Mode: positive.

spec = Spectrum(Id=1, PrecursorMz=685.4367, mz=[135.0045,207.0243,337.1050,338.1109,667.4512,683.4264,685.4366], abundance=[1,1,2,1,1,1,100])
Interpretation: Ion formula C42H63NaO4P+; adduct and structure open. Another ion of the same compound would help confirm this. Elutes at 11.8 min.

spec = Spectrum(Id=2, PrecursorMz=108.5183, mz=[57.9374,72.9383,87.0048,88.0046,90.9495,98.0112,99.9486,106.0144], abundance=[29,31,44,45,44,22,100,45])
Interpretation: Likely inorganic or metal-containing ion. Elutes at 13.2 min.

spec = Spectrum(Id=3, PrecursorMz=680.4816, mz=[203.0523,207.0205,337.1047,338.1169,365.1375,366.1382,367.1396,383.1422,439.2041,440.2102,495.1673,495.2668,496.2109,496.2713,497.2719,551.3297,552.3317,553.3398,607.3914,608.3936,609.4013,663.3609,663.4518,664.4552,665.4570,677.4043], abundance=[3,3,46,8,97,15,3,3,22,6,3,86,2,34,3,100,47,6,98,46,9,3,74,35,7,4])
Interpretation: Tentative composition C42H67NO4P+. Likely class: Organic phosphoric acids and derivatives. This scan alone may not settle the call. Elutes at 11.8 min.
Peak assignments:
663.4518: C42H64O4P+
607.3914: C38H56O4P+
551.3297: C34H48O4P+
495.2668: C30H40O4P+
439.2041: C26H32O4P+

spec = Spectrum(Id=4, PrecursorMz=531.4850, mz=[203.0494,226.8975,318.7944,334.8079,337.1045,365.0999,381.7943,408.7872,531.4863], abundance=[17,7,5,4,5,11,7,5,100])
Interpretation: Ion formula C32H64N2NaO2+; adduct and structure open. Another ion of the same compound would help confirm this. Elutes at 11.2 min.

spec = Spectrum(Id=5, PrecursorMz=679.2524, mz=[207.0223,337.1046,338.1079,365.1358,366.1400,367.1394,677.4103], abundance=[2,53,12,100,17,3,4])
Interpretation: Tentative formulas, best first: C40H39O10+ (87% of fragment height). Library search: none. Elutes at 12.5 min.

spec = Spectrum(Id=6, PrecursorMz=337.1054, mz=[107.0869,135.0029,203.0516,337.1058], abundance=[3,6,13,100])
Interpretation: Tentative composition C18H18NaO5+. This scan alone may not settle the call. Elutes at 13.1 min.

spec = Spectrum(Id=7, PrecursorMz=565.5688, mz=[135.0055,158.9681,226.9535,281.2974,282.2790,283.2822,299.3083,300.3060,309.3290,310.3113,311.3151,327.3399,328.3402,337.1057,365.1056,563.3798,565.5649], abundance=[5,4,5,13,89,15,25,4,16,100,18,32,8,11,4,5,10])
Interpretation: [M+H]+ of C36H72N2O2; a weak lead is N-[2-(hexadecanoylamino)ethyl]octadecanamide, CCCCCCCCCCCCCCCCCC(=O)NCCNC(=O)CCCCCCCCCCCCCCC or something close to it. Likely class: Fatty Acyls. Elutes at 13.1 min.
Chance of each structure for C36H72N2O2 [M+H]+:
N-[2-(hexadecanoylamino)ethyl]octadecanamide, CCCCCCCCCCCCCCCCCC(=O)NCCNC(=O)CCCCCCCCCCCCCCC 58%
none of these 42%
Peak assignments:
565.5649: C36H73N2O2+ precursor
327.3399: C20H43N2O+
310.3113: C20H40NO+
309.3290: C20H41N2+
299.3083: C18H39N2O+
282.2790: C18H36NO+
281.2974: C18H37N2+

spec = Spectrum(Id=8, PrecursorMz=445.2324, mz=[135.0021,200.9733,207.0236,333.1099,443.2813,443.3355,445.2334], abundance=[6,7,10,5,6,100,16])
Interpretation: Tentative composition C20H39NaO7P+. This scan alone may not settle the call. Some main peaks are unassigned, so the spectrum may be mixed. Elutes at 12.9 min.

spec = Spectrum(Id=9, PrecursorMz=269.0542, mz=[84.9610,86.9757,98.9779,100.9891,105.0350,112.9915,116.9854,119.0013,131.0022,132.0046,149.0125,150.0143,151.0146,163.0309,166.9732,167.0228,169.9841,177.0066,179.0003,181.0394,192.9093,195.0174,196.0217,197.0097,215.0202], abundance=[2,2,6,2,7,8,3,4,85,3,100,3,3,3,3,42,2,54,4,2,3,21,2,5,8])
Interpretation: Likely metal adduct ion. Elutes at 13.3 min.

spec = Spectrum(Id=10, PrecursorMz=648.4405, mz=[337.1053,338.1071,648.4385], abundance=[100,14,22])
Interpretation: Tentative formulas, best first: C37H63NO6P+ (94% of fragment height). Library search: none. Elutes at 11.4 min.

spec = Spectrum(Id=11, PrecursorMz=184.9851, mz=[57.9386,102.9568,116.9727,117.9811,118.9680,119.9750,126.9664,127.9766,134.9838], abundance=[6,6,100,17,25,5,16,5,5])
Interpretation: Likely inorganic or metal-containing ion. Elutes at 11.6 min.

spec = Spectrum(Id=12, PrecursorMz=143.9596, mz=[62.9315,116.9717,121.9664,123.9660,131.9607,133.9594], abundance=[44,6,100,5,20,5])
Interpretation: Likely inorganic or metal-containing ion. Elutes at 12.6 min.

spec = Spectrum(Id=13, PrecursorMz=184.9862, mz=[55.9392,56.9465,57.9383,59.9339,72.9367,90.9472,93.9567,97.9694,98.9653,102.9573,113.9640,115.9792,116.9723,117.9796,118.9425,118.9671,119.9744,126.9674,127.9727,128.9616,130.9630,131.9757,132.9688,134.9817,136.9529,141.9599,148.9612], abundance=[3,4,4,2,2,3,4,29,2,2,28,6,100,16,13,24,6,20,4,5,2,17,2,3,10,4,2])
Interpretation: Likely inorganic or metal-containing ion. Elutes at 13.3 min.

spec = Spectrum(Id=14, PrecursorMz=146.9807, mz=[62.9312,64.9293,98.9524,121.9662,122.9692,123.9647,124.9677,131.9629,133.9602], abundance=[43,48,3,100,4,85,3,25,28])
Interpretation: Likely inorganic or metal-containing ion. Elutes at 13.1 min.

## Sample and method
Source given for the study: food fermentation metagenome
Acquired on: maXis
Preparation in this study: Ethanol extraction of fermented liquids; C18 reversed-phase UHPLC, Bruker maXis Impact, positive polarity LC-MS/MS.
Method: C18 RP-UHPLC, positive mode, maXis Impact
Extract: ethanol
Project: GFOP - Food - Plate3 fermentedLQ
